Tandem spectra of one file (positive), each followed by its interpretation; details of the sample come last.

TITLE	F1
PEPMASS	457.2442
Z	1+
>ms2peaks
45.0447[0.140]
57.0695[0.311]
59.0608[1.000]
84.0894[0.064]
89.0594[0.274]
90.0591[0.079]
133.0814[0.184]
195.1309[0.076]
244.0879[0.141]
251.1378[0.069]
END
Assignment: By mass alone: 89.0594 C4H9O2+, 59.0608 C2H7N2+, 57.0695 C4H9+. Often a marker: 89.0594 (polyethylene glycol unit); isomers are possible. Observed at 111.9 min.

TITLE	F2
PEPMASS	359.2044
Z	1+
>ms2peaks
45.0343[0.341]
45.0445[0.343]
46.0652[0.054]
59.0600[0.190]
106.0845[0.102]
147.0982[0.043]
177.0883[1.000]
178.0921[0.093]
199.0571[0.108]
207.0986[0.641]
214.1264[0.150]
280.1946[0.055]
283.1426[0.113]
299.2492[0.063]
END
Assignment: By mass alone: 59.0600 C2H7N2+, 46.0652 C2H8N+, 45.0343 C2H5O+. Observed at 112.2 min.

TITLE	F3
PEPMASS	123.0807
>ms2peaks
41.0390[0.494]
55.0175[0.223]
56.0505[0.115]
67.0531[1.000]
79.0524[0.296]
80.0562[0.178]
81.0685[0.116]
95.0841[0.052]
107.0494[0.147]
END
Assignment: Losses from the precursor: C5H8 to 55.0175. By mass alone: 107.0494 C7H7O+, 55.0175 C3H3O+, 41.0390 C3H5+. Observed at 112.5 min.

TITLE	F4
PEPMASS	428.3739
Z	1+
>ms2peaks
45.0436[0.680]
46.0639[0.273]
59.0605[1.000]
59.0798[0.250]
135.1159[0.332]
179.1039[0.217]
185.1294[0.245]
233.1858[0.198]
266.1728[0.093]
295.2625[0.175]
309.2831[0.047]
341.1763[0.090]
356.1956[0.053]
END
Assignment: By mass alone: 135.1159 C10H15+, 59.0605 C2H7N2+. Observed at 112.6 min.

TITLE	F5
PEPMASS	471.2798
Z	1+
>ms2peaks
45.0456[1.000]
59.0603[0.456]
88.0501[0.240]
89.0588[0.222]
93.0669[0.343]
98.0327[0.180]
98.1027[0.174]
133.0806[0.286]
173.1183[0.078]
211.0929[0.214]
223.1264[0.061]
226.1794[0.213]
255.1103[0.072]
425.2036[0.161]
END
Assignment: By mass alone: 89.0588 C4H9O2+, 59.0603 C2H7N2+. Often a marker: 89.0588 (polyethylene glycol unit); isomers are possible. Observed at 112.9 min.

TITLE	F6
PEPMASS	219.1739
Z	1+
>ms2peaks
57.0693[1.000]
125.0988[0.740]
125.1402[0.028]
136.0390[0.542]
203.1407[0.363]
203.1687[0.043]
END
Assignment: Ion formula probably C15H23O+. Observed at 113.0 min.

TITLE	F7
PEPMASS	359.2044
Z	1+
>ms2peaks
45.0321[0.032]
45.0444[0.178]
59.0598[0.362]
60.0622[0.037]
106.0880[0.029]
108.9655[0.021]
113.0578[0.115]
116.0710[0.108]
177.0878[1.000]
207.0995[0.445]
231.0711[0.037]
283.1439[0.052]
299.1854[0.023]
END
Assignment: By mass alone: 116.0710 C5H10NO2+, 59.0598 C2H7N2+. Observed at 113.4 min.

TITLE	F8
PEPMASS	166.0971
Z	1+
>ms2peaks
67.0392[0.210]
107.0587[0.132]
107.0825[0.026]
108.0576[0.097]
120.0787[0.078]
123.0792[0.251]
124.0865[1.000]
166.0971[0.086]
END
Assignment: Likely formula C8H11N3O ([M+H]+, ion C8H12N3O+). Estimated probability 0.90. Observed at 113.5 min.
Peak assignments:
  166.0971: precursor
  124.0865: C6H10N3+
  123.0792: C6H9N3+•
Chance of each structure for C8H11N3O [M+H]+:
  CC(=O)Nc1ccc(C)c(N)n1 (in silico), p=0.07
  CC(=O)Nc1nc(N)ccc1C (in silico), p=0.05
  CC(=O)Nc1cc(C)cc(N)n1 (in silico), p=0.04
  none of these, p=0.84

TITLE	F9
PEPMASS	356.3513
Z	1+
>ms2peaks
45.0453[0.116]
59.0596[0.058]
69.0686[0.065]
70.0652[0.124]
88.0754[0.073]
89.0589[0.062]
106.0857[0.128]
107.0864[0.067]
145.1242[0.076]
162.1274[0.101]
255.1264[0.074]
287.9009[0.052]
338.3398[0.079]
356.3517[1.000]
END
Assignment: Ion formula C22H46NO2+; adduct and structure open. Observed at 114.8 min.

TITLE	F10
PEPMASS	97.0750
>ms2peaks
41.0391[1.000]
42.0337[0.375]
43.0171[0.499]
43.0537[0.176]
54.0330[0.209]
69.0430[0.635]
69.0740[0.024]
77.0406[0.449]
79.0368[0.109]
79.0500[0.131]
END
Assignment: Losses from the precursor: C2H4 to 69.0430. By mass alone: 54.0330 C3H4N+, 43.0537 C3H7+, 42.0337 C2H4N+, 41.0391 C3H5+. Observed at 115.1 min.

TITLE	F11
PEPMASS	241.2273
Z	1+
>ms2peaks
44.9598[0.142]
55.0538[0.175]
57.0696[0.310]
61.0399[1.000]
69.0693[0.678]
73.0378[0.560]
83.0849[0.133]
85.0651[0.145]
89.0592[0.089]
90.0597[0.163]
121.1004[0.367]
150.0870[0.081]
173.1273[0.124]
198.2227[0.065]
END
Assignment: Likely formula C14H28N2O ([M+H]+, ion C14H29N2O+). Estimated probability 0.78. Observed at 115.2 min.
Peak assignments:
  121.1004: C9H13+
  85.0651: C5H9O+
  83.0849: C6H11+
  69.0693: C5H9+
  57.0696: C4H9+
  55.0538: C4H7+

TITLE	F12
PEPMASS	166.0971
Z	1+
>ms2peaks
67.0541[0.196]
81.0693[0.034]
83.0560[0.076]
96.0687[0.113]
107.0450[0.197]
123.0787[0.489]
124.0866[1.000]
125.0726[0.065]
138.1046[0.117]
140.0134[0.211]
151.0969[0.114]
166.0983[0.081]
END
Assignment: Likely formula C8H11N3O ([M+H]+, ion C8H12N3O+). Estimated probability 0.88. Observed at 115.3 min.
Peak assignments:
  166.0983: precursor
  124.0866: C6H10N3+
  123.0787: C6H9N3+•
  67.0541: C5H7+

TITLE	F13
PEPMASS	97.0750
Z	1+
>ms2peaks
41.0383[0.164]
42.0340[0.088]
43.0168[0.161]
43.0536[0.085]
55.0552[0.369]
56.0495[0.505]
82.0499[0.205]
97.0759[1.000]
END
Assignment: By mass alone: 56.0495 C3H6N+, 43.0536 C3H7+, 42.0340 C2H4N+, 41.0383 C3H5+. Observed at 115.5 min.

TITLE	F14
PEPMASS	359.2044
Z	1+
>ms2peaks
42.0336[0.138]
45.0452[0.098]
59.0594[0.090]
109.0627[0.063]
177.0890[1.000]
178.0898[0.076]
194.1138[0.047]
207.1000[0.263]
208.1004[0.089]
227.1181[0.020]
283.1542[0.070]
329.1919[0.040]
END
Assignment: By mass alone: 59.0594 C2H7N2+, 42.0336 C2H4N+. Observed at 115.9 min.

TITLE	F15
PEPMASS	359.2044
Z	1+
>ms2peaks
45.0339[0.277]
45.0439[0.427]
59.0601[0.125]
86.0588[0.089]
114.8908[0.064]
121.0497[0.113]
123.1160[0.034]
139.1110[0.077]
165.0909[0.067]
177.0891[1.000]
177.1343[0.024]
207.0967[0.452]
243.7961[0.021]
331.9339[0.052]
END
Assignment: By mass alone: 59.0601 C2H7N2+, 45.0339 C2H5O+. Observed at 116.7 min.

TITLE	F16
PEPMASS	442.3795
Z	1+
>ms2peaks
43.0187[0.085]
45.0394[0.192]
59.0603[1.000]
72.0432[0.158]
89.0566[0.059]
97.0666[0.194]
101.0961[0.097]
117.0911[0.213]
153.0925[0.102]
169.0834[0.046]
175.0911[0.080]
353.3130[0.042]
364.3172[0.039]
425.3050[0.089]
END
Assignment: By mass alone: 117.0911 C6H13O2+, 101.0961 C6H13O+, 59.0603 C2H7N2+, 43.0187 C2H3O+. Observed at 116.8 min.

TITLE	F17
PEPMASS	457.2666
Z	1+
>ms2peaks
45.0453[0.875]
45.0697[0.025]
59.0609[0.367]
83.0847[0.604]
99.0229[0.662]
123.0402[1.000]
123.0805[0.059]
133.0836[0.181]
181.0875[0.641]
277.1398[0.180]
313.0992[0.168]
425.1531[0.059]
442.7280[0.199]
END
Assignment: By mass alone: 123.0805 C8H11O+, 83.0847 C6H11+, 59.0609 C2H7N2+. Observed at 116.9 min.

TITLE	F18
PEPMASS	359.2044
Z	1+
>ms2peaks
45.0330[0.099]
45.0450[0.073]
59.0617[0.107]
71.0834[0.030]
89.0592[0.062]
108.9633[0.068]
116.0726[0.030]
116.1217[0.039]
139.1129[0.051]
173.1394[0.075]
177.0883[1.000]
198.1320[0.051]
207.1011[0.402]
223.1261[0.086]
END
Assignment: By mass alone: 89.0592 C4H9O2+, 45.0330 C2H5O+. Observed at 117.5 min.

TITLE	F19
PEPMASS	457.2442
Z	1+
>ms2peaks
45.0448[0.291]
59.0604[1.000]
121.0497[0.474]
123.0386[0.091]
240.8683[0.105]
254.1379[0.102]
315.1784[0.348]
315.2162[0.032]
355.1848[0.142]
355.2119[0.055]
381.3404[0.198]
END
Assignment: By mass alone: 59.0604 C2H7N2+. Ranked ion formulas (unconfirmed): C24H33N4O5+ (score 0.19, explains 71%). Observed at 117.9 min.

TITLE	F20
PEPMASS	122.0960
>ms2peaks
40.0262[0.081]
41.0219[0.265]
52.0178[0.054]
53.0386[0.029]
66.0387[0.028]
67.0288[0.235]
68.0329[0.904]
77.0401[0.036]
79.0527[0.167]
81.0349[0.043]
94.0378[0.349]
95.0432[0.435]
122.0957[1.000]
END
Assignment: Ion formula probably C8H12N+. This spectrum alone may not be enough to confirm it. Observed at 118.1 min.

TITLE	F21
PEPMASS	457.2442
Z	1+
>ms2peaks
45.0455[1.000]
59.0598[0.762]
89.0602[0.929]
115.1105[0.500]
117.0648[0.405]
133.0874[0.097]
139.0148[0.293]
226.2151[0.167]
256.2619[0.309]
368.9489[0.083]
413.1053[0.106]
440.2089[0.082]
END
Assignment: By mass alone: 89.0602 C4H9O2+, 59.0598 C2H7N2+. Often a marker: 89.0602 (polyethylene glycol unit); isomers are possible. Observed at 118.8 min.

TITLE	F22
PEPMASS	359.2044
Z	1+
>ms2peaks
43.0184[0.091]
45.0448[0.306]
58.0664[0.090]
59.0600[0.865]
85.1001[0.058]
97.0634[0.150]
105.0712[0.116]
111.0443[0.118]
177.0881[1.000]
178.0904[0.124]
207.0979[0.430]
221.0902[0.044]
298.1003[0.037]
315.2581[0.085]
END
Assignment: By mass alone: 111.0443 C6H7O2+, 59.0600 C2H7N2+, 43.0184 C2H3O+. Observed at 118.9 min.

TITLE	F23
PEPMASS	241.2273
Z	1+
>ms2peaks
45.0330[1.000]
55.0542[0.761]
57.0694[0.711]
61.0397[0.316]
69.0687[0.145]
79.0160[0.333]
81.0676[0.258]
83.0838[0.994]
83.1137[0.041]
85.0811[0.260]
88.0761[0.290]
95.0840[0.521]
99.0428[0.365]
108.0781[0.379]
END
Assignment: Ion formula probably C14H29N2O+. Observed at 119.2 min.

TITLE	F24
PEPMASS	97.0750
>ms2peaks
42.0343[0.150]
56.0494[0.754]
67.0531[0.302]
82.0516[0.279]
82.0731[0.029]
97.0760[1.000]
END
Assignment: By mass alone: 56.0494 C3H6N+, 42.0343 C2H4N+. Observed at 119.3 min.

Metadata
Sample origin: Homo sapiens
MS platform: 6545 Q-TOF LC/MS
Sample: dose: 10 uL injection
Study: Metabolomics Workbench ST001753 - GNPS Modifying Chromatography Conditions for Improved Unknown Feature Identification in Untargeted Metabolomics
